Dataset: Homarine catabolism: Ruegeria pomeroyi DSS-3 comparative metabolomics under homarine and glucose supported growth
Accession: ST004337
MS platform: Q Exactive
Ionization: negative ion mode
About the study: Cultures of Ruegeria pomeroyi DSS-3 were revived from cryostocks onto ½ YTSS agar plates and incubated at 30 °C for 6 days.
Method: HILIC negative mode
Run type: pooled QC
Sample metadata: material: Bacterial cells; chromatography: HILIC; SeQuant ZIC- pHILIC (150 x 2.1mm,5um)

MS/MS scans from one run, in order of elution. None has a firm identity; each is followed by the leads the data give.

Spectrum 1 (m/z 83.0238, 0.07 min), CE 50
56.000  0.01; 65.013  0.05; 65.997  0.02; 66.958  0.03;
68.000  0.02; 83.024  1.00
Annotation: Neutral losses: NH3 to 65.997, H2O to 65.013. No formula scored well. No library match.

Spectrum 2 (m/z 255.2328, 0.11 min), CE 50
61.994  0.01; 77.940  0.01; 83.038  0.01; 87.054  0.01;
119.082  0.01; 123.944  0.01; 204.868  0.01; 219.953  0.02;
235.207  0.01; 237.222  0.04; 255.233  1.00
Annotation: The ion is C16H31O2-.

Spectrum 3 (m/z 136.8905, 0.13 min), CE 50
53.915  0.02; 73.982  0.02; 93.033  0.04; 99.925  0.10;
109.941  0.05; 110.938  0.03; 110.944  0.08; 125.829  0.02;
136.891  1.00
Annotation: Reads as inorganic or metal-containing ion.

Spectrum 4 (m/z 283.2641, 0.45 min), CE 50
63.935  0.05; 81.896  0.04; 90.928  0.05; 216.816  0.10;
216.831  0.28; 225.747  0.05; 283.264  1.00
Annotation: Best ion formula, uncertain: C18H35O2-.

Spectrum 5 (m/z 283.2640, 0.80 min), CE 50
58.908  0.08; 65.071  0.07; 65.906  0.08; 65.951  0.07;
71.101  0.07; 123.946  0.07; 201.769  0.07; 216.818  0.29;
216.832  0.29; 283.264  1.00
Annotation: Best ion formula, uncertain: C18H35O2-.

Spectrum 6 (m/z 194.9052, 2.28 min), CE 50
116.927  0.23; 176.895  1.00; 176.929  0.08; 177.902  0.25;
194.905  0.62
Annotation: Reads as inorganic or metal-containing ion.

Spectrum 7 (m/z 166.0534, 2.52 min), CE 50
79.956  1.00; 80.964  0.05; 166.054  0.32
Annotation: Reads as inorganic or metal-containing ion. A better scan would help confirm this.

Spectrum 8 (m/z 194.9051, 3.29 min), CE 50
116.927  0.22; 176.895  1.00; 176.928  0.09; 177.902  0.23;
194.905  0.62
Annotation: Reads as inorganic or metal-containing ion.

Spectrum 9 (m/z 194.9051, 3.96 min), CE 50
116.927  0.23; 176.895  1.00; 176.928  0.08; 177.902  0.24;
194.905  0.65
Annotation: Reads as inorganic or metal-containing ion.

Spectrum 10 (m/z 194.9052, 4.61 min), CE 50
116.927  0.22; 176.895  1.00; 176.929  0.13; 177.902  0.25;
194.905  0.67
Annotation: Reads as inorganic or metal-containing ion.

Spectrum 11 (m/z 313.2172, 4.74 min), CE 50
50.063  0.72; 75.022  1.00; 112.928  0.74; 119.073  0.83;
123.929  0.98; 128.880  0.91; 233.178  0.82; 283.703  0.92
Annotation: Best ion formula, uncertain: C21H29O2-. Some main peaks are unassigned, so the spectrum may be mixed.

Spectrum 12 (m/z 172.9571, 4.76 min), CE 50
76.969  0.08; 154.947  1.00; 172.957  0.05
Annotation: Reads as inorganic or metal-containing ion.

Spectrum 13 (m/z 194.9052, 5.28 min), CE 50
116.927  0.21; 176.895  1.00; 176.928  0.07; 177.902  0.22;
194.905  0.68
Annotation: Reads as inorganic or metal-containing ion.

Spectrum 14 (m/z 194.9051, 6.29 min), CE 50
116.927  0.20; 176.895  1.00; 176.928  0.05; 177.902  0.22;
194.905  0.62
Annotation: Reads as inorganic or metal-containing ion.

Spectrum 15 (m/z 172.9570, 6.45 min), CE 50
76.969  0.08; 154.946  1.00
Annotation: Reads as inorganic or metal-containing ion.

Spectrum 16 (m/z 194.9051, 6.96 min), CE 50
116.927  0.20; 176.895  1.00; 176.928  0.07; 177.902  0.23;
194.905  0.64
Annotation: Reads as inorganic or metal-containing ion.

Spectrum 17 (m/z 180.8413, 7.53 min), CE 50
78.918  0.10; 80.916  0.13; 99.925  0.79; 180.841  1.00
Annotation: Reads as inorganic or metal-containing ion.

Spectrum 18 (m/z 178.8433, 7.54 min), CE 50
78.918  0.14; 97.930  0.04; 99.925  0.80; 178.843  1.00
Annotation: Reads as inorganic or metal-containing ion.

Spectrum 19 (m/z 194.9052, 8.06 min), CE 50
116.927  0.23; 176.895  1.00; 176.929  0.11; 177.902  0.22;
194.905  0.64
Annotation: Reads as inorganic or metal-containing ion.

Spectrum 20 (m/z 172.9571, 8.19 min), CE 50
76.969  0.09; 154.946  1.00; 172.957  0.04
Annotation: Reads as inorganic or metal-containing ion.

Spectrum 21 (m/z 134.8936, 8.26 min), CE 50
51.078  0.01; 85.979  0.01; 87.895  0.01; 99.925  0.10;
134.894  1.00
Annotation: Reads as inorganic or metal-containing ion.

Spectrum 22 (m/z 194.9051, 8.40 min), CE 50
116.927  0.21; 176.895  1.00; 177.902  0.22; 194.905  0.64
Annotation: Reads as inorganic or metal-containing ion.

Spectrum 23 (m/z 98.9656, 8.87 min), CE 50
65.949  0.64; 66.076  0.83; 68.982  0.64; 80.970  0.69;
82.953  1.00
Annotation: Reads as inorganic or metal-containing ion.

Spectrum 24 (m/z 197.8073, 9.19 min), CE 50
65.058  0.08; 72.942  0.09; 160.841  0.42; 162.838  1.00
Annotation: Reads as inorganic or metal-containing ion.

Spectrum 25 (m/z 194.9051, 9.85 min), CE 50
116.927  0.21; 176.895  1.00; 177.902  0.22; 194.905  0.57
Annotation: Reads as inorganic or metal-containing ion.

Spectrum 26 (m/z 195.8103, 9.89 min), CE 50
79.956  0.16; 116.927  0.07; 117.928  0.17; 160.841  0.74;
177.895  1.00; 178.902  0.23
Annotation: Reads as inorganic or metal-containing ion. The spectrum may be mixed.

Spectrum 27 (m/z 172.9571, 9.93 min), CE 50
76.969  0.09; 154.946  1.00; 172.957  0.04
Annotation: Reads as inorganic or metal-containing ion.

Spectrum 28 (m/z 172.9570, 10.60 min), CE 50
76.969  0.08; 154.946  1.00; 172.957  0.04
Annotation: Reads as inorganic or metal-containing ion.

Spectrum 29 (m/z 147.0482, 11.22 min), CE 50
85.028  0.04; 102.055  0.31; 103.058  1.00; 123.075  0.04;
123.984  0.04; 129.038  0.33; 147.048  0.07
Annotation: Neutral losses: H2O to 129.038, CO2 to 103.058. No formula scored well. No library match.
